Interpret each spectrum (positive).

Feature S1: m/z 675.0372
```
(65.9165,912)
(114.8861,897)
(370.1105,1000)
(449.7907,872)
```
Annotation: Likely inorganic or metal-containing ion. Confidence 0.65. RT = 30.6 min Energy setting: 55.

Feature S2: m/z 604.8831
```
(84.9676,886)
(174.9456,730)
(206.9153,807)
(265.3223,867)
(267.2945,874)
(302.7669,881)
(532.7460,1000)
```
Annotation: Likely inorganic or metal-containing ion. Confidence 0.65. RT = 30.7 min Energy setting: 55.

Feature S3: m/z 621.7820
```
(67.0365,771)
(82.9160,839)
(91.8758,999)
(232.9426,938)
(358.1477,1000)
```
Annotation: Likely inorganic or metal-containing ion. Confidence 0.65. RT = 30.9 min Energy setting: 55.

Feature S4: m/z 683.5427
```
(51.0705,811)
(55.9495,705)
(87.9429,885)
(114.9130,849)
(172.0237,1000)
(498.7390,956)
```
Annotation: Likely inorganic or metal-containing ion. Confidence 0.65. RT = 31.2 min Energy setting: 55.

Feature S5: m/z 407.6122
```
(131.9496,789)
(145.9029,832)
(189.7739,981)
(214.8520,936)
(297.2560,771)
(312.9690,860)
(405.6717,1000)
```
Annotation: Likely inorganic or metal-containing ion. Confidence 0.65. RT = 31.4 min Energy setting: 55.

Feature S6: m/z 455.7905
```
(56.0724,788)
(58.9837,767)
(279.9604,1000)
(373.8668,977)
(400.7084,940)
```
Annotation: Likely inorganic or metal-containing ion. Confidence 0.65. RT = 31.7 min Energy setting: 55.

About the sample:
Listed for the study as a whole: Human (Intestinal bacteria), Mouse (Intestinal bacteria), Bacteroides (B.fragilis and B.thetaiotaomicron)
MS platform: Thermo Q-Exactive HF
Study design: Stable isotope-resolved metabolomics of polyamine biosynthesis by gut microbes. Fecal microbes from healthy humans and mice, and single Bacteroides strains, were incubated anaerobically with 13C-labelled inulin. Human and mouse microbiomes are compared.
This injection: material: culture medium supernatant; time: 24 h; treatment: 13C-labelled inulin tracer; method: Fmoc-derivatization-LC-HRMS
Title: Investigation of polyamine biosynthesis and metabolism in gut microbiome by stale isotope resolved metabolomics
